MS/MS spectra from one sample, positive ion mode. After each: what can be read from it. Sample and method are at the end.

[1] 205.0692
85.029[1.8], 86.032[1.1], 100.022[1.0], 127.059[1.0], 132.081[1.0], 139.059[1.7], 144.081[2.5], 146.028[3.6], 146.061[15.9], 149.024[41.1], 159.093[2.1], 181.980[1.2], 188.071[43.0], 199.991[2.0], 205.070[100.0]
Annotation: Ion formula probably C6H14NaO6+. This scan alone may not settle the call. Much of the strong signal is not assigned to this ion. Observed at 59 s. CE 25.

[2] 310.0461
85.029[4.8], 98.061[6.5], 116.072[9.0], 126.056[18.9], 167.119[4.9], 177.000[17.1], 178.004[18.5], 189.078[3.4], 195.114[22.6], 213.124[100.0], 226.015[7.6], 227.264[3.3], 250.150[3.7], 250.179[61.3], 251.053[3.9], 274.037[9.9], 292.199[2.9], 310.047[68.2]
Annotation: Neutral losses: C5H8O4 to 178.004. By mass alone: 126.056 C6H8NO2+, 116.072 C5H10NO2+, 98.061 C5H8NO+. Observed at 59 s. CE 25.

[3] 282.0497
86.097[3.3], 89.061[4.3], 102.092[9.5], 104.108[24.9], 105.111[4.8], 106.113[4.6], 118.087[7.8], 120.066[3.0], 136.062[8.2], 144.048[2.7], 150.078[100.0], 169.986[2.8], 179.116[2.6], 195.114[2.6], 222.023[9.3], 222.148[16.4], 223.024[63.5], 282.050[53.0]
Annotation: By mass alone: 118.087 C5H12NO2+, 102.092 C5H12NO+. Observed at 60 s. CE 25.

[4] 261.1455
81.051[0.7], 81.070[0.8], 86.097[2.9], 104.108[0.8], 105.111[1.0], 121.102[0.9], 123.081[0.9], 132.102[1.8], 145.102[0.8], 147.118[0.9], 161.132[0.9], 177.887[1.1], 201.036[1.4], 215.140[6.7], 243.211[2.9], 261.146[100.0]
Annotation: Ion formula probably C11H21N2O5+. Estimated probability 0.62. Observed at 60 s. CE 25.
Peak formulas, by exact mass: 81.070: C6H9+; 86.097: C5H12N+; 104.108: C5H14NO+; 121.102: C9H13+; 123.081: C8H11O+; 132.102: C6H14NO2+; 215.140: C10H19N2O3+ (CH2O2 lost); 261.146: C11H21N2O5+ precursor

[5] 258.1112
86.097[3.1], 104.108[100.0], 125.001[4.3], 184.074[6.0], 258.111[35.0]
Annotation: Candidate ion formulas, none certain: C8H21NO6P+ (score 0.80, explains 87%). Under C8H21NO6P+: fragments: 184.074 C5H15NO4P+, 125.001 C2H6O4P+, 104.108 C5H14NO+. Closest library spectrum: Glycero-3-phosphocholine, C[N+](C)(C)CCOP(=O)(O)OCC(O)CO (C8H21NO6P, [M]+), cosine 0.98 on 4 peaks; too weak to name it. Observed at 60 s. CE 25.

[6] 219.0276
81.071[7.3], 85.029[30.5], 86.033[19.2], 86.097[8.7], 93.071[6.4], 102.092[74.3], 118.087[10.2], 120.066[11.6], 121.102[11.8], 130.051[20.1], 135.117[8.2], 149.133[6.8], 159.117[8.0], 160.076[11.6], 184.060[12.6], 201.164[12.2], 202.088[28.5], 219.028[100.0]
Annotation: By mass alone: 130.051 C5H8NO3+, 85.029 C4H5O2+. Observed at 61 s. CE 25.

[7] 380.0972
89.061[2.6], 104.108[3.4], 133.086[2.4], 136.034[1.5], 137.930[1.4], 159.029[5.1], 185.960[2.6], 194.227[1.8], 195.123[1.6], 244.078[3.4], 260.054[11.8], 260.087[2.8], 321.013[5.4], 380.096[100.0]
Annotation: By mass alone: 104.108 C5H14NO+, 89.061 C4H9O2+. Commonly read as 104.108 (choline), 89.061 (polyethylene glycol unit), though other structures fit. Observed at 61 s. CE 25.

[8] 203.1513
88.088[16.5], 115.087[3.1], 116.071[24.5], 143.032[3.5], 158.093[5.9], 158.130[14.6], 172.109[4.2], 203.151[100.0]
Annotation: [M+H]+ of C8H18N4O2; best candidate, uncertain: Symmetric dimethylarginine, CN=C(NC)NCCCC(N)C(=O)O. Estimated probability 0.51. The spectrum may be mixed. Observed at 61 s. CE 25.
Chance of each structure for C8H18N4O2 [M+H]+: Symmetric dimethylarginine, CN=C(NC)NCCCC(N)C(=O)O 51%; N,N-dimethylarginine, [H]N=C(NCCCC(N)C(=O)O)N(C)C 12%; not listed 37%
Peak formulas, by exact mass: 88.088: C3H10N3+; 115.087: C5H11N2O+ (C3H8N2O lost); 116.071: C5H10NO2+ (C3H9N3 lost); 158.093: C6H12N3O2+ (C2H7N lost); 158.130: C7H16N3O+ (CH3NO lost); 172.109: C7H14N3O2+ (CH5N lost); 203.151: C8H19N4O2+ precursor

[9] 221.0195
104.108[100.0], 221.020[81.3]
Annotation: Composition C5H11NaO6P+; not identified further. May be an in-source fragment. Much of the strong signal is not assigned to this ion. Observed at 61 s. CE 25.

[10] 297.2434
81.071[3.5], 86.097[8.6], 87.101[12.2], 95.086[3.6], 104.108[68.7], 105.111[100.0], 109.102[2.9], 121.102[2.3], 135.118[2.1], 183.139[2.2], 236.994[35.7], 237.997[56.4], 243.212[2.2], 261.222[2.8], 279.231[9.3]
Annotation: Ion formula probably C18H33O3+. Much of the strong signal is not assigned to this ion. The spectrum may be mixed. Observed at 64 s. CE 25.

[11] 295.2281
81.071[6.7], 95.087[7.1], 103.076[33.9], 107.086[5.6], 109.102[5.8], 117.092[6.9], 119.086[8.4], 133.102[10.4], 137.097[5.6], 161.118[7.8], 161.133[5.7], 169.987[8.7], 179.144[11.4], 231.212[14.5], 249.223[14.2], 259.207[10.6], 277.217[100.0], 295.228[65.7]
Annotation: Composition C18H31O3+; not identified further. Observed at 65 s. CE 25.

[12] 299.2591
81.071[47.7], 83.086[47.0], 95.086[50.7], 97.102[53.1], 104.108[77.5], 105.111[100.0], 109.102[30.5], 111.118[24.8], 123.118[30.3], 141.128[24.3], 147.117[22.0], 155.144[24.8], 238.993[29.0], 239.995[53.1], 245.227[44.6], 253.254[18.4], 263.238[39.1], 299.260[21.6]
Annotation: C18H35O3+; most likely C18H34O3 as [M+H]+. No structure assigned. Estimated probability 0.71. Observed at 65 s. CE 25.
Peak formulas, by exact mass: 81.071: C6H9+; 83.086: C6H11+; 95.086: C7H11+; 97.102: C7H13+; 109.102: C8H13+; 111.118: C8H15+; 123.118: C9H15+; 141.128: C9H17O+; 147.117: C11H15+; 155.144: C10H19O+; 299.260: C18H35O3+ precursor

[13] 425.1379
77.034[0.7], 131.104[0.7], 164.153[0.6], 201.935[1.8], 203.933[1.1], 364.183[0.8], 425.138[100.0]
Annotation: Ion formula probably C22H26KO6+. This ion alone may not settle the call. Observed at 65 s. CE 25.

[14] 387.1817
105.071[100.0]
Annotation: Ion formula probably C22H27O6+. Estimated probability 0.86. Observed at 65 s. CE 25.
Peak formulas, by exact mass: 105.071: C8H9+

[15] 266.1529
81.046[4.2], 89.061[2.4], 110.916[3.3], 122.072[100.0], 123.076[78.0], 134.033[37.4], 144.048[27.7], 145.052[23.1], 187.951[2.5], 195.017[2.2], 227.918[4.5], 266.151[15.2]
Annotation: Composition C13H25KNO2+; not identified further. This ion alone may not settle the call. Observed at 66 s. CE 25.

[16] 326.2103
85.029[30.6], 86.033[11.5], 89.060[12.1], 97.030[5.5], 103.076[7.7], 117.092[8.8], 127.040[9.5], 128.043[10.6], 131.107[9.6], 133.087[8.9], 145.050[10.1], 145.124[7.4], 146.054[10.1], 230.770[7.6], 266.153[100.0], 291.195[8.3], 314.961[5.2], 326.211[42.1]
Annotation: By mass alone: 145.124 C8H17O2+, 133.087 C6H13O3+, 127.040 C6H7O3+, 117.092 C6H13O2+, 103.076 C5H11O2+, 97.030 C5H5O2+, 89.060 C4H9O2+, 85.029 C4H5O2+. Observed at 67 s. CE 25.

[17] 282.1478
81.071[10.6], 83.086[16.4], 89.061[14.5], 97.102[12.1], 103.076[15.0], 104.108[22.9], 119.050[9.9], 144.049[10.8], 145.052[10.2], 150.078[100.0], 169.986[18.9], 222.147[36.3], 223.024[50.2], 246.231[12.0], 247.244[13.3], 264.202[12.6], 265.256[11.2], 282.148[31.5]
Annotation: By mass alone: 104.108 C5H14NO+, 103.076 C5H11O2+, 97.102 C7H13+, 89.061 C4H9O2+, 83.086 C6H11+, 81.071 C6H9+. Commonly read as 104.108 (choline), though other structures fit. The spectrum may be mixed. Observed at 68 s. CE 25.

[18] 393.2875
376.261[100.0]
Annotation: Composition C21H37N4O3+; not identified further. This ion alone may not settle the call. Observed at 68 s. CE 25.

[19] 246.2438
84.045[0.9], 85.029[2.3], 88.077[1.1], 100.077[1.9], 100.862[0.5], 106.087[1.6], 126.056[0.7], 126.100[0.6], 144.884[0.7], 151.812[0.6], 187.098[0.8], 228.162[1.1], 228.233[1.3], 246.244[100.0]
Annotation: Composition C14H32NO2+; not identified further. Observed at 69 s. CE 25.

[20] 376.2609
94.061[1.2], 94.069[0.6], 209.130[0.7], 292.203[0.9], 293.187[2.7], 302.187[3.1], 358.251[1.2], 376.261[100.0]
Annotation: Composition C21H34N3O3+; not identified further. Observed at 69 s. CE 25.

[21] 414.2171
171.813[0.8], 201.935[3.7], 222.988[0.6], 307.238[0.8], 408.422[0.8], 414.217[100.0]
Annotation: Ion formula probably C21H33KN3O3+. This ion alone may not settle the call. Observed at 71 s. CE 25.

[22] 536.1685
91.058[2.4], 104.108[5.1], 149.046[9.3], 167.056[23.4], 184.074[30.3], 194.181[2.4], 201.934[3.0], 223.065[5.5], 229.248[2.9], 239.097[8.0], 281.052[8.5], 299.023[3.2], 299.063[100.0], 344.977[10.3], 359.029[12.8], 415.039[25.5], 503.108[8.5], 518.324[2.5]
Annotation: Likely siloxane background ion. Estimated probability 0.95. Observed at 72 s. CE 25.

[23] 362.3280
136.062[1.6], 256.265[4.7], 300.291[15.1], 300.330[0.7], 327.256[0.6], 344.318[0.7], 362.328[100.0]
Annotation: C20H44NO4+; most likely C20H43NO4 as [M+H]+. No structure assigned. Observed at 73 s. CE 25.

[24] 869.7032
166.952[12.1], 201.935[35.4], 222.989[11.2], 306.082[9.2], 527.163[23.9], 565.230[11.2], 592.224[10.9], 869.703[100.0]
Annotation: Composition C53H98KO6+; not identified further. This ion alone may not settle the call. Much of the strong signal is not assigned to this ion. Observed at 75 s. CE 25.

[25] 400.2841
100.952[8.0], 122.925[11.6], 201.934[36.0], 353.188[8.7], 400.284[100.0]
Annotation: Composition C20H43KNO4+; not identified further. This ion alone may not settle the call. Observed at 78 s. CE 25.

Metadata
Organism: Mus musculus
Acquired on: Thermo Q Exactive Plus Orbitrap
Time: 16 weeks
Treatment: high-fat diet
Method: positive mode, reversed phase C18
Material: liver
Genotype: wild type
Sample: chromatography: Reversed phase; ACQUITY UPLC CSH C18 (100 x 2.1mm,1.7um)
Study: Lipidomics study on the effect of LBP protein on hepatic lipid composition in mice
